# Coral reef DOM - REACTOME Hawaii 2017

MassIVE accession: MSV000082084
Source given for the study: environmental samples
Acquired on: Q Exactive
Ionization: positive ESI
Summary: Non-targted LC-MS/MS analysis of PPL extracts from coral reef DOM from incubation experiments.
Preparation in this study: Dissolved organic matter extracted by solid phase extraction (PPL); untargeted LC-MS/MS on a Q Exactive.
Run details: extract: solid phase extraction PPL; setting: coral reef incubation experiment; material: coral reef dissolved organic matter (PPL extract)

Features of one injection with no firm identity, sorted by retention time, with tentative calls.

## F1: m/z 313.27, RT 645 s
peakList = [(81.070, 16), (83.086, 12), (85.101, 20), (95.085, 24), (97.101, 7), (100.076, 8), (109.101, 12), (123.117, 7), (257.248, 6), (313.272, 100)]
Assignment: Low-mass fragments fit 109.101 C8H13+, 100.076 C5H10NO+, 97.101 C7H13+, 95.085 C7H11+, 85.101 C6H13+, 83.086 C6H11+, 81.070 C6H9+.

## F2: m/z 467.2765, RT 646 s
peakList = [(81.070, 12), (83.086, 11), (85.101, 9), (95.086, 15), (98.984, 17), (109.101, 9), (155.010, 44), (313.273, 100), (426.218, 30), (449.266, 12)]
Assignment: Low-mass fragments fit 109.101 C8H13+, 95.086 C7H11+, 85.101 C6H13+, 83.086 C6H11+, 81.070 C6H9+.

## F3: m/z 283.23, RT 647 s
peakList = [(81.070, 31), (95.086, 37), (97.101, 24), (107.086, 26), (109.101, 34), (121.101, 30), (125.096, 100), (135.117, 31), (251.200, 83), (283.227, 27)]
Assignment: Low-mass fragments fit 81.070 C6H9+.

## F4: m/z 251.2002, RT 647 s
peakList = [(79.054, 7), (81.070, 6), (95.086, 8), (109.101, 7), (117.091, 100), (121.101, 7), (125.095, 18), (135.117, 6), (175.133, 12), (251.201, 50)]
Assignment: Low-mass fragments fit 135.117 C10H15+, 121.101 C9H13+, 117.091 C6H13O2+, 109.101 C8H13+, 95.086 C7H11+, 81.070 C6H9+, 79.054 C6H7+.

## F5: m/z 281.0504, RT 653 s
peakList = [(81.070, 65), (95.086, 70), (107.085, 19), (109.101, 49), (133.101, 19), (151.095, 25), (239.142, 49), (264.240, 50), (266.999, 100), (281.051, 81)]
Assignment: Reads as siloxane background ion. A better scan would help confirm this. (p = 0.93)

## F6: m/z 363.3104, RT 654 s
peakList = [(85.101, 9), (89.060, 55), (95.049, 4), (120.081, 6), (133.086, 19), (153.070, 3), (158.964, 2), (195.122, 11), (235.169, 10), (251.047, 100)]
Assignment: Low-mass fragments fit 133.086 C6H13O3+, 120.081 C8H10N+, 89.060 C4H9O2+, 85.101 C6H13+. Often a marker: 133.086 (polyethylene glycol unit), 89.060 (polyethylene glycol unit); isomers are possible.

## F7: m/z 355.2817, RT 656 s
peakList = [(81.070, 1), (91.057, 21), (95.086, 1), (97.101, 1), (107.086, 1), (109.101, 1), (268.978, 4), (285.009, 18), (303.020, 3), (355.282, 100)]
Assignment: Low-mass fragments fit 109.101 C8H13+, 107.086 C8H11+, 95.086 C7H11+, 81.070 C6H9+.

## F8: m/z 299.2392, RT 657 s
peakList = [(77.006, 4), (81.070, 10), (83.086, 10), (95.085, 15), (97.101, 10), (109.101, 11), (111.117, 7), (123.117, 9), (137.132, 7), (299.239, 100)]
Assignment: Low-mass fragments fit 137.132 C10H17+, 123.117 C9H15+, 111.117 C8H15+, 109.101 C8H13+, 97.101 C7H13+, 95.085 C7H11+, 83.086 C6H11+, 81.070 C6H9+.

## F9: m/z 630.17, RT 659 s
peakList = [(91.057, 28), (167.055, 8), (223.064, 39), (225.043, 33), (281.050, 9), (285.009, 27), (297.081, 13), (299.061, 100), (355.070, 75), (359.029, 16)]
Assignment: Reads as siloxane background ion. (p = 0.95)

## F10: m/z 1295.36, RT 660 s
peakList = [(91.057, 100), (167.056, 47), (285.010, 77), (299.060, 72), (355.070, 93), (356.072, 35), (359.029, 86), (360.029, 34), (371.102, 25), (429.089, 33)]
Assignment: Reads as siloxane background ion. (p = 0.95)

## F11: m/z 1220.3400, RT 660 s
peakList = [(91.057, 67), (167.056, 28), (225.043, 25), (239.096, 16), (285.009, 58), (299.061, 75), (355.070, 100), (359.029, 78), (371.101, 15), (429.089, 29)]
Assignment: Reads as siloxane background ion. (p = 0.95)

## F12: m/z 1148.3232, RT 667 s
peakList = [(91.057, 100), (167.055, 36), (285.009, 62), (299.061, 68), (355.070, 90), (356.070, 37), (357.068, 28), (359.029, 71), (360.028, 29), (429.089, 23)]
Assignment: Reads as siloxane background ion. (p = 0.95)

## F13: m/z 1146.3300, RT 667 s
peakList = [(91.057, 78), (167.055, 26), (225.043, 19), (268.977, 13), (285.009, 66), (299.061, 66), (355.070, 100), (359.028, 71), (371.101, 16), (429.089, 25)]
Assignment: Reads as siloxane background ion. (p = 0.95)

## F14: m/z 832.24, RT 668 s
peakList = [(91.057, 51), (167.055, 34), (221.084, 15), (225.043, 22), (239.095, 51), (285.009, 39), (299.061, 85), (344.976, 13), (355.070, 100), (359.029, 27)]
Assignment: Reads as siloxane background ion. (p = 0.95)

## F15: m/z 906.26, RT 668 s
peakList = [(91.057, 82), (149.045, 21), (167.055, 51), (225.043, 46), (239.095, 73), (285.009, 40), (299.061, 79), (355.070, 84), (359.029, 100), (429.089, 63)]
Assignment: Reads as siloxane background ion. (p = 0.95)

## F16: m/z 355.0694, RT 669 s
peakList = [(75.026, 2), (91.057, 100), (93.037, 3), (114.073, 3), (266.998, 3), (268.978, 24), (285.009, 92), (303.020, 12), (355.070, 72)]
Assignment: Reads as siloxane background ion. (p = 0.95)

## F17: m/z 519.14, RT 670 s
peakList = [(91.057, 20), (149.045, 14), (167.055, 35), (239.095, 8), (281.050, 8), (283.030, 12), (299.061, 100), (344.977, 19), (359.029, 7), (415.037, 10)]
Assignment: Reads as siloxane background ion. (p = 0.95)

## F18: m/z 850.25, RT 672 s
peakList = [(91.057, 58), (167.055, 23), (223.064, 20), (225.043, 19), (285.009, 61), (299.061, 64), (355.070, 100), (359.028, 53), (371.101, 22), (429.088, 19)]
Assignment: Reads as siloxane background ion. (p = 0.95)

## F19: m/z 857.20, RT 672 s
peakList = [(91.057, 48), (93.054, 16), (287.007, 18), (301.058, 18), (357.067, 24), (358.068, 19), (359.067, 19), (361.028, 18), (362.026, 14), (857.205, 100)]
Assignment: Low-mass fragments fit 93.054 C3H9O3+.

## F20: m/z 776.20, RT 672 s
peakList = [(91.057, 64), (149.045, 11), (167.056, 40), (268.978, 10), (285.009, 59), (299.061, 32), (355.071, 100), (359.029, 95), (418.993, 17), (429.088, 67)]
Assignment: Reads as siloxane background ion. (p = 0.95)

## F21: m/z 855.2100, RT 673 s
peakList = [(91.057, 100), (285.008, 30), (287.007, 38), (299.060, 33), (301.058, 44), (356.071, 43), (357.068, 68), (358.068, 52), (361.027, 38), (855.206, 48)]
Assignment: Unassigned.

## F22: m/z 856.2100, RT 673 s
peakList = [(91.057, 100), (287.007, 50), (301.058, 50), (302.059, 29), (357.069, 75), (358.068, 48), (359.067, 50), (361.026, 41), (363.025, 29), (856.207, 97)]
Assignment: No confident match or formula.

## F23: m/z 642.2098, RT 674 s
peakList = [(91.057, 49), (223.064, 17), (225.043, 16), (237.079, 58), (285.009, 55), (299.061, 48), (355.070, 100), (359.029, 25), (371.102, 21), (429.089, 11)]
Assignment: Reads as siloxane background ion. (p = 0.95)

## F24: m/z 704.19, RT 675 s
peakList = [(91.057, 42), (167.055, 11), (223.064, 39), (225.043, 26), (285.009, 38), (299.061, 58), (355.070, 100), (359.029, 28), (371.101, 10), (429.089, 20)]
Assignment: Reads as siloxane background ion. (p = 0.95)

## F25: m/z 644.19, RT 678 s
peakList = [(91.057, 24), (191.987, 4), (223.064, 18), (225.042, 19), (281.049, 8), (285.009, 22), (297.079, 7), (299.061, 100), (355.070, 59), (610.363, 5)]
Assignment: Reads as siloxane background ion. (p = 0.95)

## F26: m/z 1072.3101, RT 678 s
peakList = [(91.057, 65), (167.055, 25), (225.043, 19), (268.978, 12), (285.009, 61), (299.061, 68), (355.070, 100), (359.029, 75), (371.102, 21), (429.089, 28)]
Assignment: Reads as siloxane background ion. (p = 0.95)

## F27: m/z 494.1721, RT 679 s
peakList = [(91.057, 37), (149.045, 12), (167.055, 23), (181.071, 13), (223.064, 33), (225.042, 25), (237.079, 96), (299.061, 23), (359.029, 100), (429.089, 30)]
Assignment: Reads as siloxane background ion. (p = 0.95)

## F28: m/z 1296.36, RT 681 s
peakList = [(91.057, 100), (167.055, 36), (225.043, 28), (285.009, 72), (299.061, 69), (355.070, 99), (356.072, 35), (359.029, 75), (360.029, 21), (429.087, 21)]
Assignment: Reads as siloxane background ion. (p = 0.95)

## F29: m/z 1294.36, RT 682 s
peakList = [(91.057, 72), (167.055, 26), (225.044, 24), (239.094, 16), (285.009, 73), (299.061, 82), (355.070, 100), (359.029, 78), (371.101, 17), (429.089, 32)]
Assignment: Reads as siloxane background ion. (p = 0.95)

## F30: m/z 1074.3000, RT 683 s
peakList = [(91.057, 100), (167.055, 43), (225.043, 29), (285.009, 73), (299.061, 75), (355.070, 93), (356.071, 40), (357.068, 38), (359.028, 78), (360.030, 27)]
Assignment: Reads as siloxane background ion. (p = 0.95)

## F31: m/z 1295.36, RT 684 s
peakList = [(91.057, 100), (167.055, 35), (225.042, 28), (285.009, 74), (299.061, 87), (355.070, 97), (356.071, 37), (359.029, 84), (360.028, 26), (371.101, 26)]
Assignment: Reads as siloxane background ion. (p = 0.95)

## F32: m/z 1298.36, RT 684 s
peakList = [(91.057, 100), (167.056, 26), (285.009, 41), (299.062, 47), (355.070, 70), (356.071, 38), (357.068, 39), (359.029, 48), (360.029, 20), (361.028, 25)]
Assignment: Reads as siloxane background ion. (p = 0.95)

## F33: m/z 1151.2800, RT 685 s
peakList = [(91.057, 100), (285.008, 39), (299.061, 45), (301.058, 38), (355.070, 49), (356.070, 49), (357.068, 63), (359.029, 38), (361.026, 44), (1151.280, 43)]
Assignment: Unknown.

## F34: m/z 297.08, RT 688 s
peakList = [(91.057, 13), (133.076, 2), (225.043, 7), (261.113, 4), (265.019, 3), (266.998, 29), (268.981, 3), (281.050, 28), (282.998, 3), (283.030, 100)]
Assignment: Likely iron adduct ion: FeC10H25O4S+. (p = 0.68)
